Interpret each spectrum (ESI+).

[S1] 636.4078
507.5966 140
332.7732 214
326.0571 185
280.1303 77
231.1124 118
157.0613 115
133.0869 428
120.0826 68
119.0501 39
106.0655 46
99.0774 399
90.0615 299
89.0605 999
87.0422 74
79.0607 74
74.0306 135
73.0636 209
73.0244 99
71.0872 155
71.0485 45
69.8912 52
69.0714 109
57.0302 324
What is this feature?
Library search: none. No confident formula. By mass alone: 89.0605 C4H9O2+, 87.0422 C4H7O2+. Possible markers: 89.0605 (polyethylene glycol unit). RT = 1.3 min

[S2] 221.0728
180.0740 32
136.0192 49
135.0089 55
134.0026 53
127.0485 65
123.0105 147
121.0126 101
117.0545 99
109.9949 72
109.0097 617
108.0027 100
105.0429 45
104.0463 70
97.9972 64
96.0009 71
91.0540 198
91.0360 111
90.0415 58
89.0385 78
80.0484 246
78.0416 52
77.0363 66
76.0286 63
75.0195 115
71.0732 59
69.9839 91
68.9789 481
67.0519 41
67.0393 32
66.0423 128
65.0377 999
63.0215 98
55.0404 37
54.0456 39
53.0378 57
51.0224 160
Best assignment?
Best ion formula, uncertain: C11H13N2OS+. (p = 0.63). RT = 1.7 min

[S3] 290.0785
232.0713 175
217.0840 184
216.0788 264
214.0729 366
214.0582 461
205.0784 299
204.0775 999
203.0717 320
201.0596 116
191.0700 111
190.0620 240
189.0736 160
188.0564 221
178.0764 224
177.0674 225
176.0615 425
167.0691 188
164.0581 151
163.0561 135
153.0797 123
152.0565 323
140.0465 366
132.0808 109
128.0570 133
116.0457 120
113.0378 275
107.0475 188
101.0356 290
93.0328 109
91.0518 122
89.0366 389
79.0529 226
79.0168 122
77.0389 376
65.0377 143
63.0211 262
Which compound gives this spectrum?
Best ion formula, uncertain: C18H12NO3+. This scan alone may not settle the call. RT = 1.8 min

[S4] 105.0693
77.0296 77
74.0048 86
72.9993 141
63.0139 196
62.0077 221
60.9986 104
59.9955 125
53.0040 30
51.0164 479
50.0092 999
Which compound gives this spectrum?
Ion formula C8H9+; adduct and structure open. Some main peaks are unassigned, so the spectrum may be mixed. RT = 1.9 min

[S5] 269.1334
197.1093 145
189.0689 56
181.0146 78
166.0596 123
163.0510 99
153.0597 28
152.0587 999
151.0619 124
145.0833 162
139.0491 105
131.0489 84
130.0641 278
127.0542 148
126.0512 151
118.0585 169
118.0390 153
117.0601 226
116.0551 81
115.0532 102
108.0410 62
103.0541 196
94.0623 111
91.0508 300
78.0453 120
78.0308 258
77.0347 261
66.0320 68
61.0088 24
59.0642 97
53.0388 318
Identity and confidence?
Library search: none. No confident formula. By mass alone: 127.0542 C10H7+, 103.0541 C8H7+, 53.0388 C4H5+. RT = 1.5 min

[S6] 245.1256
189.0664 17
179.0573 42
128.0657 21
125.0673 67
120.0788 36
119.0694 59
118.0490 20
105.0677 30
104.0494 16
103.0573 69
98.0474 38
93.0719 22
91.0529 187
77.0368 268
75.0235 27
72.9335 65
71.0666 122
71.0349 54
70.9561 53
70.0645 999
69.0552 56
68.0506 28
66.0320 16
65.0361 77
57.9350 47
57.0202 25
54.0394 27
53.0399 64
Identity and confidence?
Tentatively cyclo(L-Phe-D-Pro), O=C1NC(Cc2ccccc2)C(=O)N2CCCC12 or a related isomer (C14H16N2O2, [M+H]+). (p = 0.68). RT = 1.3 min.
Candidates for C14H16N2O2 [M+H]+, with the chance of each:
  cyclo(L-Phe-D-Pro), O=C1NC(Cc2ccccc2)C(=O)N2CCCC12 (0.68)
  other (0.32)

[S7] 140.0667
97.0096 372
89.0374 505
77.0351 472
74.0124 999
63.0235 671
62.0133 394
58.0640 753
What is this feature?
Best ion formula, uncertain: C5H11NNaO2+. Another ion of the same compound would help confirm this. (p = 0.53). RT = 1.4 min

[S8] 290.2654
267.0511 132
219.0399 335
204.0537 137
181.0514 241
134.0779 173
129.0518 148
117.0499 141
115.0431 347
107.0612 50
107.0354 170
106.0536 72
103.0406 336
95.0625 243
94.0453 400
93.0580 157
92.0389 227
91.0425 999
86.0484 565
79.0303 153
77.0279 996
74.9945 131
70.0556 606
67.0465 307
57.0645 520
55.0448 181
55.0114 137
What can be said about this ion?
Best ion formula, uncertain: C16H36NO3+. This scan alone may not settle the call. Some main peaks are unassigned, so the spectrum may be mixed. RT = 1.7 min

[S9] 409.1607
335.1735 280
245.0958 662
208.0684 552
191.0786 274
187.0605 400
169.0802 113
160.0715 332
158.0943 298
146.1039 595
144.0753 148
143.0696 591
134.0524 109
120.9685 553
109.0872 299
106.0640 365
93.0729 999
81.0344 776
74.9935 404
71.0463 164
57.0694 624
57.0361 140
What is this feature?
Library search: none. No confident formula. By mass alone: 81.0344 C5H5O+, 57.0694 C4H9+. RT = 1.8 min

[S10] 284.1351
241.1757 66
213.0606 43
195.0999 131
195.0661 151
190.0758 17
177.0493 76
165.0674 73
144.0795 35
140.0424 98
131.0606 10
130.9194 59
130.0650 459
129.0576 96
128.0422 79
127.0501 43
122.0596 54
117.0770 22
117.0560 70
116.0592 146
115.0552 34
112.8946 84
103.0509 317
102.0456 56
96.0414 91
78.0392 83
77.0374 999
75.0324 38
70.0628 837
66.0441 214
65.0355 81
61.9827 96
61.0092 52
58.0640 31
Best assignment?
Tentatively cyclo(L-Trp-L-Pro), O=C1NC(Cc2c[nH]c3ccccc23)C(=O)N2CCCC12 or a related isomer (C16H17N3O2, [M+H]+). This scan alone may not settle the call. (p = 0.65). RT = 1.3 min.
Candidates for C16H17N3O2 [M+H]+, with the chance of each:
  cyclo(L-Trp-L-Pro), O=C1NC(Cc2c[nH]c3ccccc23)C(=O)N2CCCC12 (0.65)
  other (0.35)

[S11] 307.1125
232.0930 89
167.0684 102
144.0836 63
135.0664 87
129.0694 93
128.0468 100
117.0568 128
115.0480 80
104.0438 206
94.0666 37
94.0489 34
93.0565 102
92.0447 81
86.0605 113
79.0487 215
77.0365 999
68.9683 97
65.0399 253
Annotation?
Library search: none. No confident formula. By mass alone: 86.0605 C4H8NO+, 65.0399 C5H5+. RT = 1.2 min

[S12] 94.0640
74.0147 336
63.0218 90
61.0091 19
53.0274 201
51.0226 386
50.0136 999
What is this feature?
[M+H]+ of C6H7N, probably Aniline, Nc1ccccc1. Likely class: Benzene and substituted derivatives. (p = 0.85). RT = 1.1 min.
Candidates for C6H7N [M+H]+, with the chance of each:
  Aniline, Nc1ccccc1 (0.85)
  other (0.15)

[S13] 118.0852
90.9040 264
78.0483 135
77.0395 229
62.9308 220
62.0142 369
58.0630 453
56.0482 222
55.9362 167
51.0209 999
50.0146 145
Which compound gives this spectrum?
Ion formula C5H12NO2+; adduct and structure open. This scan alone may not settle the call. Some main peaks are unassigned, so the spectrum may be mixed. RT = 1.7 min

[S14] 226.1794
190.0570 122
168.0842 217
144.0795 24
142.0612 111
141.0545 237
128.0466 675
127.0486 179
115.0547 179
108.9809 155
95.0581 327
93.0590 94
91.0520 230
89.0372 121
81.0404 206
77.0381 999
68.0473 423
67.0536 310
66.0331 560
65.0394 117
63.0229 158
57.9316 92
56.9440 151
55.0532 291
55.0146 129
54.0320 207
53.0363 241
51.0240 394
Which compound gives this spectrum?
Best ion formula, uncertain: C13H24NO2+. Some main peaks are unassigned, so the spectrum may be mixed. RT = 1.8 min

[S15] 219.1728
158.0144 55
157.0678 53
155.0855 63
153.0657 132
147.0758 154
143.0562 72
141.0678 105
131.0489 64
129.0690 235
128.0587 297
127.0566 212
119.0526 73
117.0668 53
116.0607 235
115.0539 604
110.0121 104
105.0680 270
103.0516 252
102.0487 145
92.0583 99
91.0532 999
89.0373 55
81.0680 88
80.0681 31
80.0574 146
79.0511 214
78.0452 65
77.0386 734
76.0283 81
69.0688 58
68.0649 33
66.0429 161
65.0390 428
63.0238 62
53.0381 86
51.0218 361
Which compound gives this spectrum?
C15H23O+; most likely C15H22O as [M+H]+. No structure assigned. This scan alone may not settle the call. (p = 0.75). RT = 1.7 min

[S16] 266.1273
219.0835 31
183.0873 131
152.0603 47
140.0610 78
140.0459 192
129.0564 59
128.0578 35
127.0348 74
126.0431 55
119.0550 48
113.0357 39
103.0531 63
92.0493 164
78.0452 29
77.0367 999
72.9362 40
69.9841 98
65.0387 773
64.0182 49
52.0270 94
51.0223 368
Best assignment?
C16H16N3O+; most likely C16H15N3O as [M+H]+. No structure assigned. (p = 0.71). RT = 1.2 min

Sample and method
Organism: Antarctic bacteria
Mass spectrometer: Agilent QTOF
Treatment: lipopolysaccharide (LPS)
Medium: ES
Title: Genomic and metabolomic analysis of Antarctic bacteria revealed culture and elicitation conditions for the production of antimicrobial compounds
Tags: Metabolome, Antarctic, Bacteria
